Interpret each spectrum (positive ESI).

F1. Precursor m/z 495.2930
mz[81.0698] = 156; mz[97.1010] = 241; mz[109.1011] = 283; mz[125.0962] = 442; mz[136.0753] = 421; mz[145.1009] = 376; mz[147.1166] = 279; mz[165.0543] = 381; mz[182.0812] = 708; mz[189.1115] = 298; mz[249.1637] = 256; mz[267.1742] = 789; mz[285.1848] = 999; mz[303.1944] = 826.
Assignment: By mass alone: 147.1166 C11H15+, 145.1009 C11H13+, 136.0753 C8H10NO+, 125.0962 C8H13O+, 109.1011 C8H13+, 97.1010 C7H13+, 81.0698 C6H9+. Commonly read as 136.0753 (tyrosine immonium), though other structures fit. No formula scored well. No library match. Elutes at 265 s.

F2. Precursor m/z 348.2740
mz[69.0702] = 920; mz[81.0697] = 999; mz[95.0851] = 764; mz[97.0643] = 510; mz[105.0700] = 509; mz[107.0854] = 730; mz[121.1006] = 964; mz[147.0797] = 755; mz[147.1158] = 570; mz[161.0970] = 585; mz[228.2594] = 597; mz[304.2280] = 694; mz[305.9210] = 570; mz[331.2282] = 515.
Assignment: Ion formula probably C18H38NO5+. Estimated probability 0.74. Elutes at 265 s.
Fragment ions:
69.0702: C5H9+
81.0697: C6H9+
95.0851: C7H11+
97.0643: C6H9O+
105.0700: C8H9+
107.0854: C8H11+
121.1006: C9H13+
147.0797: C10H11O+
147.1158: C11H15+

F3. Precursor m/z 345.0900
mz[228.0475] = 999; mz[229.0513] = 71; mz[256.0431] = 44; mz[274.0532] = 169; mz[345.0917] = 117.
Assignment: Ion C17H17N2O4S+, likely [M+H]+ of C17H16N2O4S; structure open. A better scan would help confirm this. Estimated probability 0.74. Elutes at 266 s.
Fragment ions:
228.0475: C13H10NOS+
256.0431: C14H10NO2S+ (loss of C3H7NO2)
274.0532: C14H12NO3S+ (loss of C3H5NO)
345.0917: C17H17N2O4S+ (precursor)

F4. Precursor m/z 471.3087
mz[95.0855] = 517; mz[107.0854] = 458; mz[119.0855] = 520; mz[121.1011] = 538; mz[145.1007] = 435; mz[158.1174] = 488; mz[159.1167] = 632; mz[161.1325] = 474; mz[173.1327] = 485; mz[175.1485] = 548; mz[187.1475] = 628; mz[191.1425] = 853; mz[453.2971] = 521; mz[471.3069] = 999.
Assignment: Mass differences fit H2O to 453.2971. By mass alone: 173.1327 C13H17+, 161.1325 C12H17+, 159.1167 C12H15+, 158.1174 C8H16NO2+, 145.1007 C11H13+, 121.1011 C9H13+, 119.0855 C9H11+, 107.0854 C8H11+, 95.0855 C7H11+. No formula scored well. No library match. Elutes at 267 s.

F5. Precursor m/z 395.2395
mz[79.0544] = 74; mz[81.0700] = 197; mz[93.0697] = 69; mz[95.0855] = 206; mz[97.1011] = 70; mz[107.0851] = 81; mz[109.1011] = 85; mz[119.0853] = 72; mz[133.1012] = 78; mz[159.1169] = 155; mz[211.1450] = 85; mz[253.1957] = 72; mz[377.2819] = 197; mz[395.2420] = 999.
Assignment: By mass alone: 159.1169 C12H15+, 133.1012 C10H13+, 119.0853 C9H11+, 109.1011 C8H13+, 107.0851 C8H11+, 97.1011 C7H13+, 95.0855 C7H11+, 93.0697 C7H9+, 81.0700 C6H9+, 79.0544 C6H7+. No formula scored well. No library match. Elutes at 268 s.

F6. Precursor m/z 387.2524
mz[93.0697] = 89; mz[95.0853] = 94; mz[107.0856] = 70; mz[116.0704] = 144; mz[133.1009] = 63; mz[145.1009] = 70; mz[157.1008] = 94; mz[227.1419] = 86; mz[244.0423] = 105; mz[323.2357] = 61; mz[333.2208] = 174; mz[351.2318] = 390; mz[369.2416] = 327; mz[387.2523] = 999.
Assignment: Mass differences fit H2O to 369.2416, 2 H2O to 351.2318, 3 H2O to 333.2208, CH2O2 + H2O to 323.2357. By mass alone: 157.1008 C12H13+, 145.1009 C11H13+, 133.1009 C10H13+, 116.0704 C5H10NO2+, 107.0856 C8H11+, 95.0853 C7H11+, 93.0697 C7H9+. No formula scored well. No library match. Elutes at 268 s.

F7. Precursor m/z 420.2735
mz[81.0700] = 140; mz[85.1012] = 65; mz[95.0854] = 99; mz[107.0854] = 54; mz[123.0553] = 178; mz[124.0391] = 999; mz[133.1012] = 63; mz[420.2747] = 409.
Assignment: Tentative formulas, best first: C24H38NO5+ 0.89. If C24H38NO5+: assigned ions: 133.1012 C10H13+, 107.0854 C8H11+, 95.0854 C7H11+, 85.1012 C6H13+, 81.0700 C6H9+. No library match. Elutes at 268 s.

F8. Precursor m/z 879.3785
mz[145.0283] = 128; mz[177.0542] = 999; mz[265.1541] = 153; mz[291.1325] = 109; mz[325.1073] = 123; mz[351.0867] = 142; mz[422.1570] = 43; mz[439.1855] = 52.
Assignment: Ion C48H55N4O12+, likely [M+H]+ of C48H54N4O12; structure open. Estimated probability 0.86. Elutes at 269 s.
Fragment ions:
145.0283: C9H5O2+
177.0542: C10H9O3+
265.1541: C14H21N2O3+
291.1325: C15H19N2O4+
439.1855: C24H27N2O6+

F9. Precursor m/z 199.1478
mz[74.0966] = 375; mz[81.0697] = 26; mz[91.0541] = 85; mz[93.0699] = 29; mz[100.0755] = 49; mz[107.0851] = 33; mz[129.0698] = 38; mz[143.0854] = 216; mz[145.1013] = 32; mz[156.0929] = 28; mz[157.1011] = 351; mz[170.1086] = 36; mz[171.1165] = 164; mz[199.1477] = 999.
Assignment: The ion is C15H19+. Estimated probability 1.00. Elutes at 269 s.
Fragment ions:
81.0697: C6H9+
91.0541: C7H7+
93.0699: C7H9+
107.0851: C8H11+ (loss of C7H8)
129.0698: C10H9+ (loss of C5H10)
143.0854: C11H11+ (loss of C4H8)
145.1013: C11H13+ (loss of C4H6)
157.1011: C12H13+ (loss of C3H6)
171.1165: C13H15+ (loss of C2H4)
199.1477: C15H19+ (precursor)

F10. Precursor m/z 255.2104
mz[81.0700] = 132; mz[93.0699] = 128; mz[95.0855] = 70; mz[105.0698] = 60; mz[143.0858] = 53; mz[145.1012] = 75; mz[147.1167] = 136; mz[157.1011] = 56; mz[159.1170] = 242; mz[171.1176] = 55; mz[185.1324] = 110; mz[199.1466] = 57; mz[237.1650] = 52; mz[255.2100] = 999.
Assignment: By mass alone: 159.1170 C12H15+, 157.1011 C12H13+, 147.1167 C11H15+, 145.1012 C11H13+, 143.0858 C11H11+, 105.0698 C8H9+, 95.0855 C7H11+, 93.0699 C7H9+, 81.0700 C6H9+. No formula scored well. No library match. Elutes at 270 s.

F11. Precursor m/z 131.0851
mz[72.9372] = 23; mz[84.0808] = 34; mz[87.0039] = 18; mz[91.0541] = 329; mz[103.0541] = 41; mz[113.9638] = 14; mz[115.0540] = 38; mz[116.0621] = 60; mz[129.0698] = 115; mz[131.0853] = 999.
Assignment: Mass differences fit C2H4 to 103.0541. By mass alone: 129.0698 C10H9+, 115.0540 C9H7+, 103.0541 C8H7+, 91.0541 C7H7+. Commonly read as 91.0541 (benzyl or tropylium), though other structures fit. No formula scored well. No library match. Elutes at 271 s.

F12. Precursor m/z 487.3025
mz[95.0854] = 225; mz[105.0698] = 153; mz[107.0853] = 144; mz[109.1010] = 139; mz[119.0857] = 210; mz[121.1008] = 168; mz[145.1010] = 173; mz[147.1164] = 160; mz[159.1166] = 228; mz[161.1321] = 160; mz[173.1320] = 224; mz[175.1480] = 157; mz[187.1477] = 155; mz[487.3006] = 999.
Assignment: Tentative formulas, best first: C22H48O9P+ 0.52; C27H44NaO6+ 0.14; C24H43N2O8+ 0.10. If right, neutral C22H47O9P, [M+H]+. If C22H48O9P+: main product ions: 187.1477 C14H19+, 175.1480 C13H19+, 173.1320 C13H17+, 161.1321 C12H17+, 159.1166 C12H15+, 147.1164 C11H15+, 145.1010 C11H13+, 121.1008 C9H13+, 119.0857 C9H11+, 109.1010 C8H13+, 107.0853 C8H11+, 105.0698 C8H9+, 95.0854 C7H11+. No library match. Elutes at 271 s.

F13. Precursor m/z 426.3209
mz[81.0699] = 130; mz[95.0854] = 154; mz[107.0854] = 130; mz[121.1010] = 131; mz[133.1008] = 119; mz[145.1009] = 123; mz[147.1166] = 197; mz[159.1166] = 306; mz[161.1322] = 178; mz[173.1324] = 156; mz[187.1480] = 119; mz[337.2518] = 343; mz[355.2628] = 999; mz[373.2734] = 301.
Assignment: [M+NH4]+ of C24H40O5, probably Muricholic acid, CC(CCC(=O)O)C1CCC2C3C(O)C(O)C4CC(O)CCC4(C)C3CCC12C. Likely class: Steroids and steroid derivatives. Estimated probability 0.73. Elutes at 272 s.
Structure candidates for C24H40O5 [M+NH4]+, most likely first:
Muricholic acid, CC(CCC(=O)O)C1CCC2C3C(O)C(O)C4CC(O)CCC4(C)C3CCC12C: 0.73
CC(CCC(=O)O)C1CCC2C3C(O)CC4CC(O)CCC4(C)C3C(O)CC12C: 0.05
not listed: 0.22
Fragment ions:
81.0699: C6H9+
95.0854: C7H11+
107.0854: C8H11+
121.1010: C9H13+
133.1008: C10H13+
145.1009: C11H13+
147.1166: C11H15+
159.1166: C12H15+
161.1322: C12H17+
173.1324: C13H17+
187.1480: C14H19+
337.2518: C24H33O+ (loss of H11NO4)
355.2628: C24H35O2+ (loss of H9NO3)
373.2734: C24H37O3+ (loss of 2 H2O + NH3)

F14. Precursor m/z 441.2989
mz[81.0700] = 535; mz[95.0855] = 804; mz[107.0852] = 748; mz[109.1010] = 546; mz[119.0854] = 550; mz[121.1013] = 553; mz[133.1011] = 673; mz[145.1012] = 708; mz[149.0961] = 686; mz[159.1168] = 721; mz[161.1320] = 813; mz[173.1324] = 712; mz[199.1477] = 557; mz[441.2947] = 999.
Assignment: By mass alone: 173.1324 C13H17+, 161.1320 C12H17+, 159.1168 C12H15+, 149.0961 C10H13O+, 145.1012 C11H13+, 133.1011 C10H13+, 121.1013 C9H13+, 119.0854 C9H11+, 109.1010 C8H13+, 107.0852 C8H11+, 95.0855 C7H11+, 81.0700 C6H9+. No formula scored well. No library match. Elutes at 273 s.

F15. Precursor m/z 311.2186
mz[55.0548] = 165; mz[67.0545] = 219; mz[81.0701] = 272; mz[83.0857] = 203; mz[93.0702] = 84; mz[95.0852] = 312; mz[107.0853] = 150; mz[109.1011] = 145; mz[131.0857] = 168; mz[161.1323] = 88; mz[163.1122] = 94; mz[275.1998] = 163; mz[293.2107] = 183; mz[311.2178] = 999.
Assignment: By mass alone: 109.1011 C8H13+, 107.0853 C8H11+, 95.0852 C7H11+, 93.0702 C7H9+, 83.0857 C6H11+, 81.0701 C6H9+, 67.0545 C5H7+, 55.0548 C4H7+. No formula scored well. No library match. Elutes at 274 s.

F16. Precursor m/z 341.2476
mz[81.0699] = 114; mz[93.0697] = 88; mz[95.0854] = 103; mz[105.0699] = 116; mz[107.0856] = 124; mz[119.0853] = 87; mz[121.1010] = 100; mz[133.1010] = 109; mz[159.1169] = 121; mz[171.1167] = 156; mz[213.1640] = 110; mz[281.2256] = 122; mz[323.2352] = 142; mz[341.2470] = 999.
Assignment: By mass alone: 171.1167 C13H15+, 159.1169 C12H15+, 133.1010 C10H13+, 121.1010 C9H13+, 119.0853 C9H11+, 107.0856 C8H11+, 105.0699 C8H9+, 95.0854 C7H11+, 93.0697 C7H9+, 81.0699 C6H9+. No formula scored well. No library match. Elutes at 275 s.

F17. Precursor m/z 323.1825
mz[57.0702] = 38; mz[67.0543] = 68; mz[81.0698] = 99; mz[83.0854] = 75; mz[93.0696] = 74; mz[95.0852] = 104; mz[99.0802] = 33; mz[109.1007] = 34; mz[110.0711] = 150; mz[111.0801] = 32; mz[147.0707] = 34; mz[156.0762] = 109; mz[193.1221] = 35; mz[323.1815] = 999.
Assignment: By mass alone: 156.0762 C6H10N3O2+, 111.0801 C7H11O+, 110.0711 C5H8N3+, 109.1007 C8H13+, 99.0802 C6H11O+, 95.0852 C7H11+, 93.0696 C7H9+, 83.0854 C6H11+, 81.0698 C6H9+, 67.0543 C5H7+, 57.0702 C4H9+. Commonly read as 110.0711 (histidine immonium), though other structures fit. Tentative formulas, best first: C14H23N6O3+ 0.16. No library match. Elutes at 276 s.

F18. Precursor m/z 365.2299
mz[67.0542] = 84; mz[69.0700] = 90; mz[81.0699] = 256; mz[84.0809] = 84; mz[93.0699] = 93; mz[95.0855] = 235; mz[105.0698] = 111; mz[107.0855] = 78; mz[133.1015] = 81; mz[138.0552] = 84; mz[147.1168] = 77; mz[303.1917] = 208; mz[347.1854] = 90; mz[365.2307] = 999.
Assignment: By mass alone: 147.1168 C11H15+, 138.0552 C7H8NO2+, 133.1015 C10H13+, 107.0855 C8H11+, 105.0698 C8H9+, 95.0855 C7H11+, 93.0699 C7H9+, 84.0809 C5H10N+, 81.0699 C6H9+, 69.0700 C5H9+, 67.0542 C5H7+. Commonly read as 84.0809 (lysine or pipecolate immonium), though other structures fit. No formula scored well. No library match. Elutes at 276 s.

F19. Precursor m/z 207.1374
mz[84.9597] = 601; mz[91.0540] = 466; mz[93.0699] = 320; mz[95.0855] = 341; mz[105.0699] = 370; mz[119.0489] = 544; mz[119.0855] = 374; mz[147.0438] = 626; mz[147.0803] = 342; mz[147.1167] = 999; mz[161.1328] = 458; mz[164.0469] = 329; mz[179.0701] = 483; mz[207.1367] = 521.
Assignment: The ion is C13H19O2+. A better scan would help confirm this. Estimated probability 0.97. Elutes at 276 s.
Fragment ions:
91.0540: C7H7+
93.0699: C7H9+
95.0855: C7H11+
105.0699: C8H9+
119.0489: C8H7O+ (loss of C5H12O)
119.0855: C9H11+ (loss of C4H8O2)
147.0803: C10H11O+ (loss of C3H8O)
147.1167: C11H15+ (loss of C2H4O2)
161.1328: C12H17+ (loss of CH2O2)
207.1367: C13H19O2+ (precursor)

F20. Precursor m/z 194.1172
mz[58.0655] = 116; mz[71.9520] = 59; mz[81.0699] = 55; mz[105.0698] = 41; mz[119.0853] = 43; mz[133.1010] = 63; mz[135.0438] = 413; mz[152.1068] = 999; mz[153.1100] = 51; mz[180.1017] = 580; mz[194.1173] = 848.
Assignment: Ion formula probably C11H16NO2+. Estimated probability 0.74. Elutes at 277 s.
Fragment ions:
58.0655: C3H8N+
81.0699: C6H9+
105.0698: C8H9+ (loss of C3H7NO2)
119.0853: C9H11+ (loss of C2H5NO2)
133.1010: C10H13+ (loss of CH3NO2)
135.0438: C8H7O2+ (loss of C3H9N)
152.1068: C9H14NO+ (loss of C2H2O)
180.1017: C10H14NO2+ (loss of CH2)
194.1173: C11H16NO2+ (precursor)

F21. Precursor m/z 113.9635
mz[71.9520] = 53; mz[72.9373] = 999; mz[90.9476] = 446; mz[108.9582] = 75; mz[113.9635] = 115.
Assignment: Reads as iron adduct ion (FeC2H4NO+). Estimated probability 0.97. Elutes at 277 s.

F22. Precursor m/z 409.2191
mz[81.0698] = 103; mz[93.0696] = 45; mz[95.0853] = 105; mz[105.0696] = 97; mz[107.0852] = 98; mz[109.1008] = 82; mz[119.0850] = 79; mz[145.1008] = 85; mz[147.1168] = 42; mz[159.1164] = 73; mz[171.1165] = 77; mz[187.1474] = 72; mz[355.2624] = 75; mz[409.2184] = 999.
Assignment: By mass alone: 171.1165 C13H15+, 159.1164 C12H15+, 147.1168 C11H15+, 145.1008 C11H13+, 119.0850 C9H11+, 109.1008 C8H13+, 107.0852 C8H11+, 105.0696 C8H9+, 95.0853 C7H11+, 93.0696 C7H9+, 81.0698 C6H9+. No formula scored well. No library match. Elutes at 278 s.

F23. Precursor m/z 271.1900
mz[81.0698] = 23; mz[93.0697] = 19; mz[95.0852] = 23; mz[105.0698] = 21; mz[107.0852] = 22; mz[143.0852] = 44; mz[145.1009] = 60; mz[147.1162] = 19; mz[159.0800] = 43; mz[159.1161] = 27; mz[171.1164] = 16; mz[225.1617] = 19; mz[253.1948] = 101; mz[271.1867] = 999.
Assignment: By mass alone: 107.0852 C8H11+, 95.0852 C7H11+, 93.0697 C7H9+, 81.0698 C6H9+. No formula scored well. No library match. Elutes at 280 s.

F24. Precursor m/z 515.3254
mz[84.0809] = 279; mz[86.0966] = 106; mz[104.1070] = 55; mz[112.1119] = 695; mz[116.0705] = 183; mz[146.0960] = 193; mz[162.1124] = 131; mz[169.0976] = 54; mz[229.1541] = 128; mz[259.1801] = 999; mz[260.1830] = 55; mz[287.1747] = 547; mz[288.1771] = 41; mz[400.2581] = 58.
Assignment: By mass alone: 162.1124 C7H16NO3+, 146.0960 C10H12N+, 116.0705 C5H10NO2+, 112.1119 C7H14N+, 104.1070 C5H14NO+, 86.0966 C5H12N+, 84.0809 C5H10N+. Commonly read as 84.0809 (lysine or pipecolate immonium), though other structures fit. Tentative formulas, best first: C33H43N2O3+ 0.29. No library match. Elutes at 280 s.

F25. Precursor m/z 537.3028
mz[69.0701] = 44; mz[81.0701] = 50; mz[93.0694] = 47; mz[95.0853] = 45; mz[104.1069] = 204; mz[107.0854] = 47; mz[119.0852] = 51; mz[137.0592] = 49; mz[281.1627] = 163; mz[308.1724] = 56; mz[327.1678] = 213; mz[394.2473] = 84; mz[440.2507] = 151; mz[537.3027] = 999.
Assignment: Ion C28H42N4NaO5+, likely [M+Na]+ of C28H42N4O5; structure open. This ion alone may not settle the call. Estimated probability 0.74. Elutes at 281 s.
Fragment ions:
69.0701: C5H9+
81.0701: C6H9+
93.0694: C7H9+
95.0853: C7H11+
104.1069: C5H14NO+
107.0854: C8H11+
119.0852: C9H11+
137.0592: C8H9O2+
281.1627: C16H22N2NaO+
308.1724: C17H23N3NaO+
327.1678: C17H24N2NaO3+
440.2507: C23H35N3NaO4+ (loss of C5H7NO)
537.3027: C28H42N4NaO5+ (precursor)

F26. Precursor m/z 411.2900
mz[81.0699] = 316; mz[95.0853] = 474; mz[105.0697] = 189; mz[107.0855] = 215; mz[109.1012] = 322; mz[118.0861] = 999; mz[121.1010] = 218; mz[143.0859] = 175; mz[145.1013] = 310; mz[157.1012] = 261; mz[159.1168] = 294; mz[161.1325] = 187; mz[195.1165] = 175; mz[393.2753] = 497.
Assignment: By mass alone: 161.1325 C12H17+, 159.1168 C12H15+, 157.1012 C12H13+, 145.1013 C11H13+, 143.0859 C11H11+, 121.1010 C9H13+, 118.0861 C5H12NO2+, 109.1012 C8H13+, 107.0855 C8H11+, 105.0697 C8H9+, 95.0853 C7H11+, 81.0699 C6H9+. No formula scored well. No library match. Elutes at 281 s.

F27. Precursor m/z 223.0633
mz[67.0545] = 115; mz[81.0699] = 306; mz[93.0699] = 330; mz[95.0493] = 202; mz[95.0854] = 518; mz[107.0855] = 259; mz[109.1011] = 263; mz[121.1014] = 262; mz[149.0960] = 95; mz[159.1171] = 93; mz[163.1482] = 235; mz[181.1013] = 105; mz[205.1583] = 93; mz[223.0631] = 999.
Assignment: Reads as inorganic or metal-containing ion. A better scan would help confirm this. Estimated probability 0.78. Elutes at 281 s.

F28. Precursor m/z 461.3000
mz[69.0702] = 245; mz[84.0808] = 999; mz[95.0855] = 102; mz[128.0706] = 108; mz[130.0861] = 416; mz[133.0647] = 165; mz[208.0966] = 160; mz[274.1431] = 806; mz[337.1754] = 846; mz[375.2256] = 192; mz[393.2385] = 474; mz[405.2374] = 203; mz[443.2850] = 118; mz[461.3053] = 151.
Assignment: Ion C26H41N2O5+, likely [M+H]+ of C26H40N2O5; structure open. Estimated probability 0.89. Elutes at 282 s.
Fragment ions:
69.0702: C5H9+
84.0808: C5H10N+
95.0855: C7H11+
128.0706: C6H10NO2+
130.0861: C6H12NO2+
133.0647: C9H9O+
208.0966: C11H14NO3+
274.1431: C16H20NO3+
337.1754: C17H25N2O5+
393.2385: C21H33N2O5+ (loss of C5H8)
405.2374: C22H33N2O5+ (loss of C4H8)
461.3053: C26H41N2O5+ (precursor)

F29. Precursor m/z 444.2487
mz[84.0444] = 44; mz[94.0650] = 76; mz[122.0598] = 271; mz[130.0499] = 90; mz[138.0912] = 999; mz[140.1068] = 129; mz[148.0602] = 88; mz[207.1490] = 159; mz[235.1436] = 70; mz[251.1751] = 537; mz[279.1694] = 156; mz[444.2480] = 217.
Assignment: Tentative formulas, best first: C24H34N3O5+ 0.68. If right, neutral C24H33N3O5, [M+H]+. If C24H34N3O5+: fragment formulas: 279.1694 C15H23N2O3+, 251.1751 C14H23N2O2+, 235.1436 C13H19N2O2+, 207.1490 C12H19N2O+, 148.0602 C5H10NO4+, 140.1068 C8H14NO+, 138.0912 C8H12NO+, 130.0499 C5H8NO3+, 122.0598 C7H8NO+, 94.0650 C6H8N+, 84.0444 C4H6NO+. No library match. Elutes at 283 s.

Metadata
Organism or sample type: Mus musculus
Acquired on: Q Exactive
Preparation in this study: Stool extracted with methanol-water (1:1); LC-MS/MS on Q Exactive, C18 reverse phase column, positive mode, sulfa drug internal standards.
Strain: C57BL/6N
Method: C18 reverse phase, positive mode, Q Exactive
Latitude and longitude as deposited: 42.06 N, 87.67 W
Treatment: MV
Extract: methanol-water (1:1)
Material: stool
Time: pre sleep deprivation
Sleep: sleep deprivation
Title: ONR Primary - Stool
